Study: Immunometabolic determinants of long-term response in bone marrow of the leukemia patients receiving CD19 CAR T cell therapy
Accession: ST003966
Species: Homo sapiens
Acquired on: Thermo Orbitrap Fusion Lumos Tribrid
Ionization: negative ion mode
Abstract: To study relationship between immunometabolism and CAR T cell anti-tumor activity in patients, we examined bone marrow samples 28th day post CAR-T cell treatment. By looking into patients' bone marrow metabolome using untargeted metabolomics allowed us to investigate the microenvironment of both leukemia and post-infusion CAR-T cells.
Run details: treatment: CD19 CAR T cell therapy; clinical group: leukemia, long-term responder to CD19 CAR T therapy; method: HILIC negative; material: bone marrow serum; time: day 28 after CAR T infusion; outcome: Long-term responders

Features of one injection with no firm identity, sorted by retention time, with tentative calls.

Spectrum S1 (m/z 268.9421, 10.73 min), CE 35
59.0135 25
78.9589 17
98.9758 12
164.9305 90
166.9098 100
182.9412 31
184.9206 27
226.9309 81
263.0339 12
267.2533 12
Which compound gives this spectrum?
Likely inorganic or metal-containing ion. Confidence 0.80.

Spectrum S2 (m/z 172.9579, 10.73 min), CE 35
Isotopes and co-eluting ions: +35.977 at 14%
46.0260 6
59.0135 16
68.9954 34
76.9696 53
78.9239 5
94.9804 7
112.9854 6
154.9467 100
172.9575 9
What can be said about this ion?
Likely inorganic or metal-containing ion. Confidence 0.80.

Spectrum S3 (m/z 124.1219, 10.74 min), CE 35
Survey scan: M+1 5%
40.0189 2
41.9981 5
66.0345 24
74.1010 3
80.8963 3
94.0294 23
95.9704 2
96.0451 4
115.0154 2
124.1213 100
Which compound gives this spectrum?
Formula: undetermined. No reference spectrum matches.

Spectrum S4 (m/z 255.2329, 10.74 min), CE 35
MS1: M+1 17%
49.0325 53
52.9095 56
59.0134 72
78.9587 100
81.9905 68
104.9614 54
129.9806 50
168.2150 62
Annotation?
Likely formula C16H32O2 ([M-H]-, ion C16H31O2-). Much of the strong signal is not assigned to this ion.

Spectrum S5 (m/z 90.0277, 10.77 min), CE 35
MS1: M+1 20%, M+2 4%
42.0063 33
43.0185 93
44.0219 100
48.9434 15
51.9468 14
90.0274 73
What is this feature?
Ion formula C3H5O3-; adduct and structure open. What was isolated is the M+1 isotope of that ion.

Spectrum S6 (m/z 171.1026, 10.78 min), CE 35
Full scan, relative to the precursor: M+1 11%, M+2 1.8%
41.0029 14 C2HO- loss of C7H14O2
41.9981 30
43.0185 27 C2H3O- loss of C7H12O2
57.0343 10 C3H5O- loss of C6H10O2
59.0134 55 C2H3O2- acetate or sugar cross-ring ion
75.0085 22 C2H3O3- loss of C7H12
89.0239 100 C3H5O3- loss of C6H10
99.0810 17 C6H11O- (*OCCC=CCC)
127.1123 14 C8H15O- loss of CO2
171.1018 76 precursor
What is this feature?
[M-H]- of C9H16O3, probably 3-Hexenyl lactate, CCC=CCCOC(=O)C(C)O. Confidence 0.71.
Candidates for C9H16O3 [M-H]-, with the chance of each: 3-Hexenyl lactate, CCC=CCCOC(=O)C(C)O: 0.71 | not listed: 0.29

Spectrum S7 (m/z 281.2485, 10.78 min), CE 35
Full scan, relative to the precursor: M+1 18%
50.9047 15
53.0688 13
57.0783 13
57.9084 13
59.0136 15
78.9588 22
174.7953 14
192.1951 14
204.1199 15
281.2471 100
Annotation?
Ion formula C18H33O2-; adduct and structure open. This scan alone may not settle the call. Much of the strong signal is not assigned to this ion.

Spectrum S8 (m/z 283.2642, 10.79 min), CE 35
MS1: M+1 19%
59.0134 71 C2H3O2-
78.9586 23
88.9500 5
148.9018 5
163.9879 7
177.1309 6
201.0248 17
248.1161 6
283.2630 100 precursor
What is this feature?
Likely formula C18H36O2 ([M-H]-, ion C18H35O2-). Confidence 0.88.
Candidates for C18H36O2 [M-H]-, with the chance of each: stearic acid, CCCCCCCCCCCCCCCCCC(=O)O: 0.21 | Palmityl acetate, CCCCCCCCCCCCCCCCOC(C)=O: 0.07 | not listed: 0.72
